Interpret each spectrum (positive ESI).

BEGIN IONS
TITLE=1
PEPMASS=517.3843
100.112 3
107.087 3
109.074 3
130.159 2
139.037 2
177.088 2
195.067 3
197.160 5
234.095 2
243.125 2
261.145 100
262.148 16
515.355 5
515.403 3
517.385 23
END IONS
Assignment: Best ion formula, uncertain: C30H54NaO5+. Eluted at 9.9 min.

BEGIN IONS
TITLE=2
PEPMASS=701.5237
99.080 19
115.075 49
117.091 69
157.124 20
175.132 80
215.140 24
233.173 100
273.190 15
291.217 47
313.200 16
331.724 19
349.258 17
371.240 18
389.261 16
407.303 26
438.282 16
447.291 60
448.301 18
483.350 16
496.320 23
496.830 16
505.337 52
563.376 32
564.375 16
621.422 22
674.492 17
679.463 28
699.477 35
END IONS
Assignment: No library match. No confident formula. Fragments with one fitting formula: 117.091 C6H13O2+, 115.075 C6H11O2+. Eluted at 9.9 min.

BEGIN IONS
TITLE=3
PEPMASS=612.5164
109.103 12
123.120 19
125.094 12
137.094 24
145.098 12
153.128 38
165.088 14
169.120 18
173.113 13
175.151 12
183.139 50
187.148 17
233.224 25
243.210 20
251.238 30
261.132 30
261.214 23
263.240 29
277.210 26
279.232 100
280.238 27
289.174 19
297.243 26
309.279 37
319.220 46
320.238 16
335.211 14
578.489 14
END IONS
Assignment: Peaks explained: 309.279 C20H37O2+, 279.232 C18H31O2+, 261.132 C12H21O6+. Best ion formula, uncertain: C36H70NO6+. Eluted at 9.9 min.

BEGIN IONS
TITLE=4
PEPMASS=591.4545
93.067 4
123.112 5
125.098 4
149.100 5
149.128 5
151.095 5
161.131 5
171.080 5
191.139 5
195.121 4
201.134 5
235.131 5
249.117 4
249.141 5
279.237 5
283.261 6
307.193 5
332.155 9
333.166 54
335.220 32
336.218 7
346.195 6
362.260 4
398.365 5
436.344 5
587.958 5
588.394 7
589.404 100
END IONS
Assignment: Best ion formula, uncertain: C34H64NaO6+. A better scan would help confirm this. Much of the strong signal is not assigned to this ion. Eluted at 9.9 min.

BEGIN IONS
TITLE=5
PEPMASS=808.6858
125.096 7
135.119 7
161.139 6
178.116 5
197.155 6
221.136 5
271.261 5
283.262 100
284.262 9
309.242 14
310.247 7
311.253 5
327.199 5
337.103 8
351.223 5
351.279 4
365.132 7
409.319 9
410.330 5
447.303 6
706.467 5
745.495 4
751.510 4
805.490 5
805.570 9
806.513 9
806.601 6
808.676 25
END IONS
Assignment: [M+NH4]+ of C45H90O10; a weak lead is CCCCCCCCCCCCCCCC(=O)OCCOCCOCCOCCOCCOCCOCCOCCOCCCCCCCCCCCCC or something close to it. A better scan would help confirm this. Eluted at 9.9 min.
Candidates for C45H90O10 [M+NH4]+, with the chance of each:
- CCCCCCCCCCCCCCCC(=O)OCCOCCOCCOCCOCCOCCOCCOCCOCCCCCCCCCCCCC, p=58%
- not listed, p=42%

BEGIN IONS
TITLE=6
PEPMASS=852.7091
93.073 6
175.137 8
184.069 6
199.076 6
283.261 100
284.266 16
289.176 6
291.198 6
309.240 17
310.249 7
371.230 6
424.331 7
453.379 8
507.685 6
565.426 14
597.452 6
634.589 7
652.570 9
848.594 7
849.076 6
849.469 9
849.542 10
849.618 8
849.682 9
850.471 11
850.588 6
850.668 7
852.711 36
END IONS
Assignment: Best ion formula, uncertain: C54H94NO6+. Eluted at 9.9 min.

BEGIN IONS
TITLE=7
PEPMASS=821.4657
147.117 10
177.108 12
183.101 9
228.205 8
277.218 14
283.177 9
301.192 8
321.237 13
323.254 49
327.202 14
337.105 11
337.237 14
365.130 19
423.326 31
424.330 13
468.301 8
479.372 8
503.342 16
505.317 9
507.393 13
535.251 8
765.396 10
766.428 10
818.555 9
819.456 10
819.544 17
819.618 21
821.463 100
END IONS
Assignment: Best ion formula, uncertain: C42H70NaO14+. A better scan would help confirm this. Eluted at 10.0 min.

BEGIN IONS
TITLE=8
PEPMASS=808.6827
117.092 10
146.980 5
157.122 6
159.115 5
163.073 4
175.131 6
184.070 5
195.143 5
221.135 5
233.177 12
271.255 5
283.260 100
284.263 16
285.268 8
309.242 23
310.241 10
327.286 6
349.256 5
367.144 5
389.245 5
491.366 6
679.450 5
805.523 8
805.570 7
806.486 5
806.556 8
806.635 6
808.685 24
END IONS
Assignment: Best ion formula, uncertain: C45H94NO10+. A better scan would help confirm this. Eluted at 10.0 min.

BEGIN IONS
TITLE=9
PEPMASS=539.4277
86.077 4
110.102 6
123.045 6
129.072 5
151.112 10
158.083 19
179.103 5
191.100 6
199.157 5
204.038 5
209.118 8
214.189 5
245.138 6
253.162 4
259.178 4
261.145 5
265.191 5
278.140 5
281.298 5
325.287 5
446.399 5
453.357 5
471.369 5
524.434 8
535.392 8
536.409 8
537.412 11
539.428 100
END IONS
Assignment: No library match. No confident formula. Fragments with one fitting formula: 151.112 C10H15O+. Eluted at 10.0 min.

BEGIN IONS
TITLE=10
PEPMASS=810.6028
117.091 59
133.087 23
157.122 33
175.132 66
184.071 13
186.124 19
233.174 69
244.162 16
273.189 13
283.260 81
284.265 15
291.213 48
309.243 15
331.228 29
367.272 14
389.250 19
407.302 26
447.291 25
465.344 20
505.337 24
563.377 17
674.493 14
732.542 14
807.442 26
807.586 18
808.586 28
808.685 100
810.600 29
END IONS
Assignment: Best ion formula, uncertain: C46H85NO8P+. A better scan would help confirm this. Eluted at 10.0 min.

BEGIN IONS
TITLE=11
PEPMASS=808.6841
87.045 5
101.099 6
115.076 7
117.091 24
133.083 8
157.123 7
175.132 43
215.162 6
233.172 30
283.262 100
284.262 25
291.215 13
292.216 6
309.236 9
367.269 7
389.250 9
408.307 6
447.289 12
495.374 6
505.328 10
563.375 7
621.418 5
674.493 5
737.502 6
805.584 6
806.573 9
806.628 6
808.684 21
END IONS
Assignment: [M+NH4]+ of C45H90O10; a weak lead is CCCCCCCCCCCCCCCC(=O)OCCOCCOCCOCCOCCOCCOCCOCCOCCCCCCCCCCCCC or something close to it. A better scan would help confirm this. Eluted at 10.0 min.
Candidates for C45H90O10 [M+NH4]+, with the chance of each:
- CCCCCCCCCCCCCCCC(=O)OCCOCCOCCOCCOCCOCCOCCOCCOCCCCCCCCCCCCC, p=70%
- not listed, p=30%

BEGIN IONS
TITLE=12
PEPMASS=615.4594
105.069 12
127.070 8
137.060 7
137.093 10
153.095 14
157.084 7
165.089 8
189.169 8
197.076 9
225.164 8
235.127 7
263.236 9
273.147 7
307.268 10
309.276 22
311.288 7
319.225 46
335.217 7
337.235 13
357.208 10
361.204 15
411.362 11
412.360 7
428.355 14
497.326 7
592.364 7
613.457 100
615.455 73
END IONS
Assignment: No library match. No confident formula. Fragments with one fitting formula: 137.060 C8H9O2+, 105.069 C8H9+. Eluted at 10.1 min.

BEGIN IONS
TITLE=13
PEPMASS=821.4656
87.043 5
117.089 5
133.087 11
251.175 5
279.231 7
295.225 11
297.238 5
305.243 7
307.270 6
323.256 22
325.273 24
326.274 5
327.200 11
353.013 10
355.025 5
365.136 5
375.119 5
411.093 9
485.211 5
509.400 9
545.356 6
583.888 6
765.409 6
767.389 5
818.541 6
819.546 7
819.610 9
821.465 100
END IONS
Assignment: Best ion formula, uncertain: C42H70NaO14+. A better scan would help confirm this. Eluted at 10.1 min.

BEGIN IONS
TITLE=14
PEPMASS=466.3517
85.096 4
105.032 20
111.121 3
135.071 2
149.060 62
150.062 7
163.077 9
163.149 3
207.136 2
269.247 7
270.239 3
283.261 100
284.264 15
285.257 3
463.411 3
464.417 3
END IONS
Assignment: Best ion formula, uncertain: C27H48NO5+. A better scan would help confirm this. Eluted at 10.1 min.

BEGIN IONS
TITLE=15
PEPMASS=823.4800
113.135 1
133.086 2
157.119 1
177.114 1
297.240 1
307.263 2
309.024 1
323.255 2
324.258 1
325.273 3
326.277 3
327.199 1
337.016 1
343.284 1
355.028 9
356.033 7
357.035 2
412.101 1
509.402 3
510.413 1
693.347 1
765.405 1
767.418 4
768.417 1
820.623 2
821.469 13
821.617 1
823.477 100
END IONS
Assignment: Best ion formula, uncertain: C42H72NaO14+. A better scan would help confirm this. Eluted at 10.2 min.

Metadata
Sample origin: Homo sapiens
Mass spectrometer: maXis
Study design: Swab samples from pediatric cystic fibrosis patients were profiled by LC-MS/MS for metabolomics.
Method: maXis LC-MS/MS
Clinical group: pediatric cystic fibrosis
Study: Pediatric CF samples
